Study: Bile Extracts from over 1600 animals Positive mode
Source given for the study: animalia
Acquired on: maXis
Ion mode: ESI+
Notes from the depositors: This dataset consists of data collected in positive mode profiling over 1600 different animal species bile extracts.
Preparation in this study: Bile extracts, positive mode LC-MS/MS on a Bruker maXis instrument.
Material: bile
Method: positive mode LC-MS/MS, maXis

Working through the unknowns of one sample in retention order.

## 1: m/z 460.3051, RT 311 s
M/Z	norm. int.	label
126.022	0.352
145.102	0.512	C11H13+
157.104	0.573
159.118	0.358	C12H15+
171.120	0.425
173.135	0.368	C13H17+
197.132	0.498	C15H17+
199.152	0.779
209.135	1.000	C16H17+
211.148	0.533	C16H19+
213.166	0.643	C16H21+
225.165	0.422	C17H21+
227.147	0.458
235.149	0.381	C18H19+
237.164	0.351	C18H21+
317.228	0.509	C24H29+
335.237	0.599	C24H31O+
410.276	0.355
Result: Ion formula probably C27H42NO5+.

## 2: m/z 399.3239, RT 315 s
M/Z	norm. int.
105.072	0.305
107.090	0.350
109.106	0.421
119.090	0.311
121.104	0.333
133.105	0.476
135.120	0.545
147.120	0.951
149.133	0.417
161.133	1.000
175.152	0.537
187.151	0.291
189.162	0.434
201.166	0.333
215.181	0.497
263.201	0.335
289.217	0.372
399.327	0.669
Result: Ion formula probably C27H43O2+. A better scan would help confirm this.

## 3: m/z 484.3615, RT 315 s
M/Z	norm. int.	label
126.023	0.423
135.116	0.158	C10H15+
145.104	0.207
147.119	0.185
159.119	0.155	C12H15+
177.127	0.218	C12H17O+
189.160	0.157
208.065	0.164
213.167	0.158	C16H21+
215.177	0.156
227.180	0.151	C17H23+
253.198	0.157	C19H25+
323.270	0.338
341.287	0.295	C24H37O+
413.301	1.000	C27H41O3+ (H9NO3 lost)
414.311	0.283
431.317	0.225	C27H43O4+ (2 H2O + NH3 lost)
466.297	0.643
Result: Ion formula probably C27H50NO6+.
Candidates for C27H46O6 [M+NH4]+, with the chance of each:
  CC(CCC(O)C(C)C(=O)O)C1CCC2C3C(O)CC4CC(O)CCC4(C)C3CC(O)C12C: 14%
  not listed: 86%

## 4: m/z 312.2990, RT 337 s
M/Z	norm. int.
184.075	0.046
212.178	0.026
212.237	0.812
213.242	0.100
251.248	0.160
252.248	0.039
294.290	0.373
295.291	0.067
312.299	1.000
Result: Precursor loses H2O to 294.290. Ranked ion formulas (unconfirmed): C18H38N3O+ 0.86. The first would be C18H37N3O as [M+H]+. If C18H38N3O+: fragment formulas: 294.290 C18H36N3+, 251.248 C16H31N2+, 212.237 C14H30N+. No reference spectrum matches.

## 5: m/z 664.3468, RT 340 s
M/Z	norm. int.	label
122.061	0.171	C7H8NO+
140.069	0.118
152.074	0.264
170.084	0.135
184.050	0.080
184.075	0.160
188.094	1.000	C8H14NO4+
203.183	0.104
206.100	0.209
220.042	0.211
250.048	0.108
294.070	0.153
361.271	0.804	C23H37O3+
362.279	0.299	C19H41NO3P+
562.302	0.099
563.298	0.096	C27H48O10P+
580.299	0.192	C30H47NO8P+ (CH8O4 lost)
581.308	0.137	C27H50O11P+ (C4H5NO lost)
Result: Ion C31H55NO12P+, likely [M+H]+ of C31H54NO12P; structure open.
Candidates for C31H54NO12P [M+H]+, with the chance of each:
  CCCCCC=CCC=CCC=CCC=CCCCC(=O)OC(CO)COP(=O)(O)OCCNCC1(O)OCC(O)C(O)C1O (in silico): 13%
  CCCCCC=CCC=CCC=CCC=CCCCC(=O)OCC(O)COP(=O)(O)OCCNCC1(O)OCC(O)C(O)C1O (in silico): 6%
  not listed: 81%

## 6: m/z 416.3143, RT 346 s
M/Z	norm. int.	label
119.089	0.213
133.103	0.206	C10H13+
135.120	0.243
145.103	0.339	C11H13+
147.119	0.297
159.119	0.344	C12H15+
161.134	0.250	C12H17+
173.136	0.272
199.147	0.223	C15H19+
201.164	0.186	C15H21+
213.164	0.442	C16H21+
215.177	0.234
227.182	0.336	C17H23+
255.211	0.249	C19H27+
289.213	0.207
323.271	0.174	C24H35+ (C2H7NO3 lost)
397.307	1.000
398.312	0.291
Result: Ion formula C26H42NO3+; adduct and structure open.

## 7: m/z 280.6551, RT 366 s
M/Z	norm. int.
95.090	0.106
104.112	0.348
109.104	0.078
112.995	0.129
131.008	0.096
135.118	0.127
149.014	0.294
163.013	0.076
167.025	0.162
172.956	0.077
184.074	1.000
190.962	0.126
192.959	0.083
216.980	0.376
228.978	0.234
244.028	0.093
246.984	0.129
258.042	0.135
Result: No confident formula. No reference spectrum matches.

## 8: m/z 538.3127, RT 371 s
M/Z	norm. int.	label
102.058	0.169
104.108	0.033
125.004	0.040
184.075	1.000
185.077	0.094
339.288	0.288	C21H39O3+
340.281	0.073
366.298	0.058	C22H40NO3+
Result: Ion formula probably C25H49NO9P+. A better scan would help confirm this.

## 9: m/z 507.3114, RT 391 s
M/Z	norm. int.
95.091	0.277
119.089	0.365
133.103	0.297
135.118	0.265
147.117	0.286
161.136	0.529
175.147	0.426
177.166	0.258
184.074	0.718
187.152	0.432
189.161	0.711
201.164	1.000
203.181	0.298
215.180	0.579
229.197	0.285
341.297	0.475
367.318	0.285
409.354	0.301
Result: No confident formula. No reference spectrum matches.

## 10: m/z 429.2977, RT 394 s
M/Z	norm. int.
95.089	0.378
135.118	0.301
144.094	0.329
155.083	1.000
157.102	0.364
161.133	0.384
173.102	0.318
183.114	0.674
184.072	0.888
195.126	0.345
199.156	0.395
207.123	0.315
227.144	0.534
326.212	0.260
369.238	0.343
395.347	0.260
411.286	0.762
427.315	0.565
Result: Precursor loses H2O to 411.286. Low-mass fragments fit 135.118 C10H15+. No confident formula. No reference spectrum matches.

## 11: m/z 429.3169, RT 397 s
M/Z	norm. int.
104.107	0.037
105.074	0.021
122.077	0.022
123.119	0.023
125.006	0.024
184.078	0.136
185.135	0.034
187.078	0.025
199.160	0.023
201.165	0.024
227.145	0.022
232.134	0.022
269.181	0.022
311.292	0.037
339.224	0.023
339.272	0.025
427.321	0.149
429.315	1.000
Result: Low-mass fragments fit 123.119 C9H15+, 104.107 C5H14NO+. Possible markers: 104.107 (choline). No confident formula. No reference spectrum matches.

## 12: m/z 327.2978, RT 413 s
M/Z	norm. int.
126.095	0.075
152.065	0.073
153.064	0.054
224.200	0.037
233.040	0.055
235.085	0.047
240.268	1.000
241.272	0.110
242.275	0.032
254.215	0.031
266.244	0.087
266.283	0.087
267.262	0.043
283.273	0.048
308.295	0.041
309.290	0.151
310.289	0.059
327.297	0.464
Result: Precursor loses H2O to 309.290. Ranked ion formulas (unconfirmed): C19H39N2O2+ 0.71. The first would be C19H38N2O2 as [M+H]+. If C19H39N2O2+: peaks explained: 309.290 C19H37N2O+, 283.273 C17H35N2O+, 266.283 C18H36N+, 240.268 C16H34N+. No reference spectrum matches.

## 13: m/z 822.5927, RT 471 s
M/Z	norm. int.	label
146.985	0.415	C4H4O4P+
164.998	0.040
184.075	1.000
185.073	0.044
421.231	0.055
617.544	0.060
637.471	0.047
639.536	0.138
640.484	0.037
640.542	0.078
763.520	0.138
764.530	0.086	C43H75NO8P+ (C4H10 lost)
819.570	0.034
Result: Ion formula probably C47H85NO8P+.

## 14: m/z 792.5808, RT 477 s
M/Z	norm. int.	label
146.984	0.177	C4H4O4P+
184.075	1.000
185.079	0.112
186.077	0.046
591.540	0.030
611.457	0.034
613.495	0.097
737.479	0.077
Result: A weak lead: PC O-38:6, C46H82NO7P, [M+H]+. A better scan would help confirm this.

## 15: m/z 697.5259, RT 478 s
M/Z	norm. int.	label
114.062	0.051
135.009	0.103
146.981	0.270
147.987	0.074
164.991	0.074
184.047	0.051
185.086	0.085
280.270	0.065
369.342	0.052
474.468	0.099
514.458	1.000
515.459	0.376
526.259	0.069
638.365	0.070
638.451	0.569	C34H66NNaO6P+ (C3H9N lost)
639.438	0.143
640.450	0.055
697.532	0.216	C37H75N2NaO6P+ (precursor)
Result: Ion formula probably C37H75N2NaO6P+.
